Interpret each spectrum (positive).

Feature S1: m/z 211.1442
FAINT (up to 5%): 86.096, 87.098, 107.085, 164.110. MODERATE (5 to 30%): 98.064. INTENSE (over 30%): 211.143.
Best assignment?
Ion C11H19N2O2+, likely [M+H]+ of C11H18N2O2; structure open. It comes off at 9.4 min.

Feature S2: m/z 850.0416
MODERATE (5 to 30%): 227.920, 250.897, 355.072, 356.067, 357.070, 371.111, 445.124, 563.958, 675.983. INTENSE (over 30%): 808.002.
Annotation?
Precursor loses C3H6 to 808.002. Formula: undetermined. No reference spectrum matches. It comes off at 9.5 min.

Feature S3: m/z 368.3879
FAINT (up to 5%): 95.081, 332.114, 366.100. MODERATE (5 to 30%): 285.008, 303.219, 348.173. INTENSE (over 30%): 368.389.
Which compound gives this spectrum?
Tentative composition C24H50NO+. This scan alone may not settle the call. It comes off at 9.5 min.

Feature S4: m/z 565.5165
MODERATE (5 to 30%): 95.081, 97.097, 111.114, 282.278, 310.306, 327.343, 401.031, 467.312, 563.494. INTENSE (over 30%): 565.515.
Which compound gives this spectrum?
Ion formula C36H69O4+; adduct and structure open. Another ion of the same compound would help confirm this. It comes off at 9.6 min.

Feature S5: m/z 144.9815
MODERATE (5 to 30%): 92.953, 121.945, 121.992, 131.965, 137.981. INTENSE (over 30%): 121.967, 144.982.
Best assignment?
Likely inorganic or metal-containing ion. It comes off at 9.8 min.

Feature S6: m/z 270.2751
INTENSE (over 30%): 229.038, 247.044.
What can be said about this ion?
Tentative composition C17H36NO+. This scan alone may not settle the call. It comes off at 9.8 min.

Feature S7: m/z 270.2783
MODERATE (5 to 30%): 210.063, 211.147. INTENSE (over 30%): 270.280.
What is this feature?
Tentative composition C17H36NO+. This scan alone may not settle the call. It comes off at 9.8 min.

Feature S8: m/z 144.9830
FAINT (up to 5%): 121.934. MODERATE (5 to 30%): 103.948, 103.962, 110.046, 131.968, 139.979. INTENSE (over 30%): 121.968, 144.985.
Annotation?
Likely inorganic or metal-containing ion. It comes off at 9.9 min.

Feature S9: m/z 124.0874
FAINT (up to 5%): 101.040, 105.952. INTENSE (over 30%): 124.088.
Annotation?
Tentative composition C6H10N3+. This scan alone may not settle the call. It comes off at 9.9 min.

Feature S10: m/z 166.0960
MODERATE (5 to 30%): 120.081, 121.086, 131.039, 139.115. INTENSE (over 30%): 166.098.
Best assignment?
Tentative composition C8H12N3O+. This scan alone may not settle the call. It comes off at 9.9 min.

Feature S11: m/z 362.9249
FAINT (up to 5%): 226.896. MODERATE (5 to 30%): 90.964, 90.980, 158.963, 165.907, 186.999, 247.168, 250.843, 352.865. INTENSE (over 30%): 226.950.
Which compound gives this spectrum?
Likely inorganic or metal-containing ion. It comes off at 9.9 min.

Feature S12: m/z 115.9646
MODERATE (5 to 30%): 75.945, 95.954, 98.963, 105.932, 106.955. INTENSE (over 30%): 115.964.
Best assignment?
Likely inorganic or metal-containing ion. This scan alone may not settle the call. It comes off at 10.0 min.

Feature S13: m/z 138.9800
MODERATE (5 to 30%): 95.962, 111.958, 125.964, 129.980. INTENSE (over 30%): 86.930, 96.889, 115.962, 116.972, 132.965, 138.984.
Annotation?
Likely inorganic or metal-containing ion. This scan alone may not settle the call. It comes off at 10.0 min.

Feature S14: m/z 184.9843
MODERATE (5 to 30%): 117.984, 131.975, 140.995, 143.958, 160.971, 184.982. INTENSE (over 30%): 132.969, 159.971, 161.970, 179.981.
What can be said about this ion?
Likely inorganic or metal-containing ion. This scan alone may not settle the call. It comes off at 10.0 min.

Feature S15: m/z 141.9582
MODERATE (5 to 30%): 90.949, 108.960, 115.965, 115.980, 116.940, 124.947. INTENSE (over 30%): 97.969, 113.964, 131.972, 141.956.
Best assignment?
Likely inorganic or metal-containing ion. This scan alone may not settle the call. It comes off at 10.0 min.

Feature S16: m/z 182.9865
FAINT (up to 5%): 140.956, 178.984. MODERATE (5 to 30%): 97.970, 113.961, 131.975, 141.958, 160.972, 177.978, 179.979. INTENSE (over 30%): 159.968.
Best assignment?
Likely inorganic or metal-containing ion. It comes off at 10.0 min.

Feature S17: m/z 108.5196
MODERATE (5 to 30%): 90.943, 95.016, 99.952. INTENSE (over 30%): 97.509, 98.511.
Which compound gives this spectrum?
Likely inorganic or metal-containing ion. This scan alone may not settle the call. It comes off at 10.0 min.

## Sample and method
Source: Staphylococcus warneri
Mass spectrometer: maXis
Material: bacterial culture supernatant extract
Setting: healthy human skin isolate
Extract: methanol
Medium: Tryptic Soy Broth
Title: Staphylococcus healthy skin isolates
